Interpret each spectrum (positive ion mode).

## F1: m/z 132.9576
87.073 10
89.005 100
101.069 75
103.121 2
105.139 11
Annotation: Reads as inorganic or metal-containing ion. This scan alone may not settle the call. Estimated probability 0.75. RT = 14.2 min

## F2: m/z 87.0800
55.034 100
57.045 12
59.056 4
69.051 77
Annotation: Tentative composition C5H11O+. This scan alone may not settle the call. Some main peaks are unassigned, so the spectrum may be mixed. RT = 14.2 min

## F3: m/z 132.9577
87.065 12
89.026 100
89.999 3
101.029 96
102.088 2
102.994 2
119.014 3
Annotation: Reads as inorganic or metal-containing ion. This scan alone may not settle the call. Estimated probability 0.67. RT = 14.2 min

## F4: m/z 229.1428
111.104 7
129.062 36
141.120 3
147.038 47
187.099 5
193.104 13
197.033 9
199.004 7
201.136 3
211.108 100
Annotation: Tentative composition C12H21O4+. This scan alone may not settle the call. Some main peaks are unassigned, so the spectrum may be mixed. RT = 14.2 min

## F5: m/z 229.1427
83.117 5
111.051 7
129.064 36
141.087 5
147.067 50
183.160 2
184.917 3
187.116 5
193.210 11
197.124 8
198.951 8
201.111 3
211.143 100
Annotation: Tentative composition C12H21O4+. This scan alone may not settle the call. Some main peaks are unassigned, so the spectrum may be mixed. RT = 14.1 min

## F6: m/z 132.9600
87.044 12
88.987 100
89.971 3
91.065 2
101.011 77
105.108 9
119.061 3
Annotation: Reads as inorganic or metal-containing ion. This scan alone may not settle the call. Estimated probability 0.78. RT = 14.3 min

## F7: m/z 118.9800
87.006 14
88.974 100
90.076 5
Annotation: Reads as inorganic or metal-containing ion. This scan alone may not settle the call. Estimated probability 0.78. RT = 14.2 min

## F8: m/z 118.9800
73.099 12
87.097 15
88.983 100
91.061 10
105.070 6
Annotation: Reads as inorganic or metal-containing ion. This scan alone may not settle the call. Estimated probability 0.78. RT = 14.3 min

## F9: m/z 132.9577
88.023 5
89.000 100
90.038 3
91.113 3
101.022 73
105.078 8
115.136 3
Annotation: Reads as inorganic or metal-containing ion. This scan alone may not settle the call. Estimated probability 0.71. RT = 14.2 min

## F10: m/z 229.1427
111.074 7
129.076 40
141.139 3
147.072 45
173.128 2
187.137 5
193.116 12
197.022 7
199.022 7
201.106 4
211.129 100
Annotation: Tentative composition C12H21O4+. RT = 14.1 min

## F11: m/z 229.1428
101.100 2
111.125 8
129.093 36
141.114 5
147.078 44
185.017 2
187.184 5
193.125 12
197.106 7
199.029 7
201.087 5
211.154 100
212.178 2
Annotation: Tentative composition C12H21O4+. This scan alone may not settle the call. Some main peaks are unassigned, so the spectrum may be mixed. RT = 14.3 min

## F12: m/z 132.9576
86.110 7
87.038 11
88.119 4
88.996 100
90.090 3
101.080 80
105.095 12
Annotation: Reads as inorganic or metal-containing ion. This scan alone may not settle the call. Estimated probability 0.75. RT = 14.1 min

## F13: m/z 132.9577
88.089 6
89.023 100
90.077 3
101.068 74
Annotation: Reads as inorganic or metal-containing ion. This scan alone may not settle the call. Estimated probability 0.76. RT = 14.3 min

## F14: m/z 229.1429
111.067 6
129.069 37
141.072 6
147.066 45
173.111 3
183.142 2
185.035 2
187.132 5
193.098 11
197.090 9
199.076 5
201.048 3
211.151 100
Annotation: The ion is C12H21O4+. This scan alone may not settle the call. Some main peaks are unassigned, so the spectrum may be mixed. RT = 14.3 min

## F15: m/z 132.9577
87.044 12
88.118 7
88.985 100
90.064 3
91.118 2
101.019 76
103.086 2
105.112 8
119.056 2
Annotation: Reads as inorganic or metal-containing ion. This scan alone may not settle the call. Estimated probability 0.78. RT = 14.3 min

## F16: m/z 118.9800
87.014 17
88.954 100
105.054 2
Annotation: Reads as inorganic or metal-containing ion. This scan alone may not settle the call. Estimated probability 0.78. RT = 14.3 min

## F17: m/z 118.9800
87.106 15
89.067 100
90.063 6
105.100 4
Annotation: Reads as inorganic or metal-containing ion. This scan alone may not settle the call. Estimated probability 0.78. RT = 14.1 min

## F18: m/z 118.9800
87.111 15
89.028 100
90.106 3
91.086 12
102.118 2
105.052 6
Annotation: Reads as inorganic or metal-containing ion. This scan alone may not settle the call. Estimated probability 0.78. RT = 14.2 min

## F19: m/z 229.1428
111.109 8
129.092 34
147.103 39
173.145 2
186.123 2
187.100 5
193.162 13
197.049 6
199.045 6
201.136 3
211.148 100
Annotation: Tentative composition C12H21O4+. This scan alone may not settle the call. Some main peaks are unassigned, so the spectrum may be mixed. RT = 14.3 min

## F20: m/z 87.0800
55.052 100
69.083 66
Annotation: Tentative composition C5H11O+. Some main peaks are unassigned, so the spectrum may be mixed. RT = 14.2 min

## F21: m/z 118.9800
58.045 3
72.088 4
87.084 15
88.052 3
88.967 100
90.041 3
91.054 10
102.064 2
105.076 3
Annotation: Reads as inorganic or metal-containing ion. This scan alone may not settle the call. Estimated probability 0.78. RT = 14.2 min

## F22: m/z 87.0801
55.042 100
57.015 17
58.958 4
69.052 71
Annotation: Tentative composition C5H11O+. Some main peaks are unassigned, so the spectrum may be mixed. RT = 14.3 min

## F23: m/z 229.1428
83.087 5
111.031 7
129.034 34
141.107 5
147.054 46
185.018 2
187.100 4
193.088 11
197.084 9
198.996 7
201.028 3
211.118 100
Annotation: The ion is C12H21O4+. This scan alone may not settle the call. Some main peaks are unassigned, so the spectrum may be mixed. RT = 14.2 min

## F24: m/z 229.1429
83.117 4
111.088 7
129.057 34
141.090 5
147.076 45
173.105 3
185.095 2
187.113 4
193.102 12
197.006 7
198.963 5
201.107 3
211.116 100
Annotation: Tentative composition C12H21O4+. This scan alone may not settle the call. Some main peaks are unassigned, so the spectrum may be mixed. RT = 14.3 min

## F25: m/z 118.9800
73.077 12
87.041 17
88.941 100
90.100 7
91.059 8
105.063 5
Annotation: Reads as inorganic or metal-containing ion. This scan alone may not settle the call. Estimated probability 0.78. RT = 14.1 min

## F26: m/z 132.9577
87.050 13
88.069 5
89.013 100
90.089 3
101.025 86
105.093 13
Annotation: Reads as inorganic or metal-containing ion. This scan alone may not settle the call. Estimated probability 0.60. RT = 14.1 min

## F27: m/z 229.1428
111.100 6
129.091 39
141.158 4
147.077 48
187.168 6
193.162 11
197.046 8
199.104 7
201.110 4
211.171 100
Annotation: Tentative composition C12H21O4+. This scan alone may not settle the call. Some main peaks are unassigned, so the spectrum may be mixed. RT = 14.1 min

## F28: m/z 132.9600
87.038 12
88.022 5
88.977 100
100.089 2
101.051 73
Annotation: Reads as inorganic or metal-containing ion. This scan alone may not settle the call. Estimated probability 0.78. RT = 14.3 min

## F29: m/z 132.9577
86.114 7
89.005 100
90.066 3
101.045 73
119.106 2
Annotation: Reads as inorganic or metal-containing ion. This scan alone may not settle the call. Estimated probability 0.67. RT = 14.2 min

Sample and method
Organism or sample type: Homo sapiens
Mass spectrometer: LTQ Orbitrap Velos (Thermo Scientific)
Material: maternal plasma
Dataset: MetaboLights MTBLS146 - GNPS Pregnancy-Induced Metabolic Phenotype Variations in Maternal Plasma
